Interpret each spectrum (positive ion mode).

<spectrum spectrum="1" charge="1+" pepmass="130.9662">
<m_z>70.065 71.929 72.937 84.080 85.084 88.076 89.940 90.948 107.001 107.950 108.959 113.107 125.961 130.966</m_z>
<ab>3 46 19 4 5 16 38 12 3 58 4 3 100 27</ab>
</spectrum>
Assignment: Reads as inorganic or metal-containing ion. RT = 304 s

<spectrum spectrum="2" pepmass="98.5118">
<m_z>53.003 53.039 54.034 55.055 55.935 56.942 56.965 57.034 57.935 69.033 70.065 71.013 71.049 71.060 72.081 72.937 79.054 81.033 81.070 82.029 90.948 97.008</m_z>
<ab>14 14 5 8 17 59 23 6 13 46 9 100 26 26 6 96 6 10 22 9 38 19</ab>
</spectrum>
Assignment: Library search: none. Formula: undetermined. RT = 239 s

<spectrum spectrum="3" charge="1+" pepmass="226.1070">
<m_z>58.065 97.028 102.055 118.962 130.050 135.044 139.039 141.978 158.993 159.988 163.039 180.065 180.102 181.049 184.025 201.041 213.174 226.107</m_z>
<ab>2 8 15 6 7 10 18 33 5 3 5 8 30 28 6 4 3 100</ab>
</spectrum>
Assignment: Likely formula C11H15NO4 ([M+H]+, ion C11H16NO4+). Likely class: Carboxylic acids and derivatives. RT = 237 s

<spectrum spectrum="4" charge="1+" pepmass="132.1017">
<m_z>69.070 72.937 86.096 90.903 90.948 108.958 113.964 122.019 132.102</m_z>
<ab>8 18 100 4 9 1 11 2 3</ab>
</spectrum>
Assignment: [M+H]+ of C6H13NO2; a weak lead is Isoleucine, CCC(C)C(N)C(=O)O or something close to it. Likely class: Carboxylic acids and derivatives. RT = 273 s.
Ranked candidates for C6H13NO2 [M+H]+: Isoleucine, CCC(C)C(N)C(=O)O (0.61); Leucine, CC(C)CC(N)C(=O)O (0.06); something else (0.33)

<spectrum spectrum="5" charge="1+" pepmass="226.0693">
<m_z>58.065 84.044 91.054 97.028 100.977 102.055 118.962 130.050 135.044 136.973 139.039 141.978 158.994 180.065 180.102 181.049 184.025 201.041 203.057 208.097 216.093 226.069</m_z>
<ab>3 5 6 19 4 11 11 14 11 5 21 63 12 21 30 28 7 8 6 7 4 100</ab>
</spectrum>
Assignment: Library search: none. Formula: undetermined. Neutral losses: CH3NO to 181.049. Fragments with one fitting formula: 139.039 C7H7O3+, 130.050 C5H8NO3+, 102.055 C4H8NO2+, 97.028 C5H5O2+, 91.054 C7H7+, 84.044 C4H6NO+, 58.065 C3H8N+. RT = 244 s

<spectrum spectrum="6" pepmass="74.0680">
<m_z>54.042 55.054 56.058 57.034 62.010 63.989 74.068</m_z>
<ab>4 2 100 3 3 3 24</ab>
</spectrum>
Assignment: Ion formula C4H9O+; adduct and structure open. The selected precursor is its M+1 isotope peak. RT = 247 s

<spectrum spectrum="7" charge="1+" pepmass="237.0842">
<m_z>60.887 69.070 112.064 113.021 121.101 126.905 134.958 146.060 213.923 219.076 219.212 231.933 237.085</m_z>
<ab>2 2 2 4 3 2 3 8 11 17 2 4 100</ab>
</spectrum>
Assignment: Ion formula C9H14N2NaO4+; adduct and structure open. This ion alone may not settle the call. RT = 283 s

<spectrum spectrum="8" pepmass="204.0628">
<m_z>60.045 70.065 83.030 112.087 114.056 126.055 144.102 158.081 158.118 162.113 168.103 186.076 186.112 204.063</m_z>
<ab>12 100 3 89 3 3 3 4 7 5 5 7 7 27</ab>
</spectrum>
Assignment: Likely formula C9H11NO3 ([M+Na]+, ion C9H11NNaO3+). This scan alone may not settle the call. RT = 251 s

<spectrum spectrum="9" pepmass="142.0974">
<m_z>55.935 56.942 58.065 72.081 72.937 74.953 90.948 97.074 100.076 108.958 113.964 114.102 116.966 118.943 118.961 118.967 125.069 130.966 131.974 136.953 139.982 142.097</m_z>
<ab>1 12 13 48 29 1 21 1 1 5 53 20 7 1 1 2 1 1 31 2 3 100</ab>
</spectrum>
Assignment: Ion formula C6H12N3O+; adduct and structure open. This ion alone may not settle the call. RT = 262 s

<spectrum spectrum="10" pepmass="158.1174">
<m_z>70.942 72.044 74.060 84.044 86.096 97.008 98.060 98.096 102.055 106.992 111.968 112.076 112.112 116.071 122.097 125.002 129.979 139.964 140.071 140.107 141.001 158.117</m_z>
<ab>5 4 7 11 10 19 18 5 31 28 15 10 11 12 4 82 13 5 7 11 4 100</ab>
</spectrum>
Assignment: Ion formula C8H16NO2+; adduct and structure open. This scan alone may not settle the call. RT = 300 s

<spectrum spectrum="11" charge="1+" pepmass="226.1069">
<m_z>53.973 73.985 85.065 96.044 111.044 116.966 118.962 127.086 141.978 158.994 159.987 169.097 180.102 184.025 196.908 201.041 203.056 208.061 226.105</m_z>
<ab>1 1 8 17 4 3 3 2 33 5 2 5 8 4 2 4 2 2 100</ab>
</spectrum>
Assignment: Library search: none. Formula: undetermined. Neutral losses: CH2O2 to 180.102. Fragments with one fitting formula: 169.097 C8H13N2O2+, 111.044 C6H7O2+, 96.044 C5H6NO+, 85.065 C5H9O+. RT = 289 s

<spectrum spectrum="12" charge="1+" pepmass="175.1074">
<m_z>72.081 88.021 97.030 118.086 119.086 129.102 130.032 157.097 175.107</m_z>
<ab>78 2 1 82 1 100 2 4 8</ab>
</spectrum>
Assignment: Likely Gly-Val, CC(C)C(NC(=O)CN)C(=O)O or a close isomer (C7H14N2O3, [M+H]+). Likely class: Carboxylic acids and derivatives. RT = 261 s.
Ranked candidates for C7H14N2O3 [M+H]+: Gly-Val, CC(C)C(NC(=O)CN)C(=O)O (0.80); something else (0.20)

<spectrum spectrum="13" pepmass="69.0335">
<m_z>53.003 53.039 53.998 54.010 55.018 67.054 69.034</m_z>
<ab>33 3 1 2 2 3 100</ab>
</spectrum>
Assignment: Likely formula C4H4O ([M+H]+, ion C4H5O+). RT = 255 s.
Ranked candidates: Methacrylic acid, C=C(C)C(=O)O as [M+H-H2O]+ (0.13); cyclobutadienol, OC1=CC=C1 as [M+H]+ (0.04); something else (0.83)

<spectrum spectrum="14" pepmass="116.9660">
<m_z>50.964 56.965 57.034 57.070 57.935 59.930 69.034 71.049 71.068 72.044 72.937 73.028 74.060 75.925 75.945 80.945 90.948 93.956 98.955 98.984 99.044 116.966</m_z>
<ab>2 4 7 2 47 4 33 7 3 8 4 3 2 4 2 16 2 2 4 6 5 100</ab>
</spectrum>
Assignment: Reads as inorganic or metal-containing ion. RT = 272 s

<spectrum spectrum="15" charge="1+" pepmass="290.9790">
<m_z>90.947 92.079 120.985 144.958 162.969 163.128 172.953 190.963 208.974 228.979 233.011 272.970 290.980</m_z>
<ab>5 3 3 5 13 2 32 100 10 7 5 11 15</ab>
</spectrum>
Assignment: Reads as inorganic or metal-containing ion. RT = 233 s

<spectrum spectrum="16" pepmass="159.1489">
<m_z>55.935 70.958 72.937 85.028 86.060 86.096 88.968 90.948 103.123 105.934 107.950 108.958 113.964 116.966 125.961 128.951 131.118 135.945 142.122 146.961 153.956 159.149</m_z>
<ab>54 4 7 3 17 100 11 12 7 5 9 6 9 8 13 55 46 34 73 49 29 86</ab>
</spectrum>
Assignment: [M+H]+ of C8H18N2O, probably C3:0 Cadaverine, CCC(=O)NCCCCCN. RT = 312 s

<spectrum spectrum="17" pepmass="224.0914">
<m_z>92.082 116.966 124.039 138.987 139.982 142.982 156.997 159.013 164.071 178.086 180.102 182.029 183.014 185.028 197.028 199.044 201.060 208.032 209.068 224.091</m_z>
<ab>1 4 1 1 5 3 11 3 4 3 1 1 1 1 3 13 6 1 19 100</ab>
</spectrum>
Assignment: Tentative composition C11H14NO4+. RT = 247 s

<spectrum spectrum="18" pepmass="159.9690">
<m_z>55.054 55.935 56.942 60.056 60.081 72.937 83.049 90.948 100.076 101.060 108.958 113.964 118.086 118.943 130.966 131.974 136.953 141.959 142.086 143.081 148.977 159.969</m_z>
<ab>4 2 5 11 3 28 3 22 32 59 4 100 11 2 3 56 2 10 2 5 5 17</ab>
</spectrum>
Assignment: Reads as inorganic or metal-containing ion. RT = 249 s

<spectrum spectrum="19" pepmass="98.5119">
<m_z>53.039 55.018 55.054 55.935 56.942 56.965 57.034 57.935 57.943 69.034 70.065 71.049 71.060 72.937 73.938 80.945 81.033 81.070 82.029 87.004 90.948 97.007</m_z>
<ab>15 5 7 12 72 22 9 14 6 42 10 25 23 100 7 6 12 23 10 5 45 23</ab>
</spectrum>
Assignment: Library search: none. Formula: undetermined. RT = 313 s

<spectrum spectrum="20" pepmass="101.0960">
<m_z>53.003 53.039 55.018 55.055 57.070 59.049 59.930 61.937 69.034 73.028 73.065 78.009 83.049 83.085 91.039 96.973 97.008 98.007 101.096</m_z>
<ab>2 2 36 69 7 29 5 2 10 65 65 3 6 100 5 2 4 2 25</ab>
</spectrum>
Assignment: Likely formula C6H12O ([M+H]+, ion C6H13O+). RT = 242 s

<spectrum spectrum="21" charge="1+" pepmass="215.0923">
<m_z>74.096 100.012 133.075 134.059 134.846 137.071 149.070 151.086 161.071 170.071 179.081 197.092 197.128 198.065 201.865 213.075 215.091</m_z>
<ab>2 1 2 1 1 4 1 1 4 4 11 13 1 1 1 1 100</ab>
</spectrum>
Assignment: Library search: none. Formula: undetermined. Neutral losses: NH3 to 198.065, CH3NO to 170.071. Fragments with one fitting formula: 170.071 C10H8N3+, 151.086 C8H11N2O+, 133.075 C8H9N2+, 74.096 C4H12N+. RT = 291 s

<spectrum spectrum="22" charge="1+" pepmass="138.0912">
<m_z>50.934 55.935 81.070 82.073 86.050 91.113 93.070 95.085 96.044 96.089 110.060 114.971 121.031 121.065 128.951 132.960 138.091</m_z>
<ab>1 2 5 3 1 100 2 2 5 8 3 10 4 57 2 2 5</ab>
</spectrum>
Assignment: Ion formula C8H12NO+; adduct and structure open. Some main peaks are unassigned, so the spectrum may be mixed. RT = 291 s

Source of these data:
Source: Homo sapiens
Run details: method: LC-MS/MS positive, data-dependent MS2 setting IE0; treatment: omnivore diet; material: stool; extract: lyophilized
Study: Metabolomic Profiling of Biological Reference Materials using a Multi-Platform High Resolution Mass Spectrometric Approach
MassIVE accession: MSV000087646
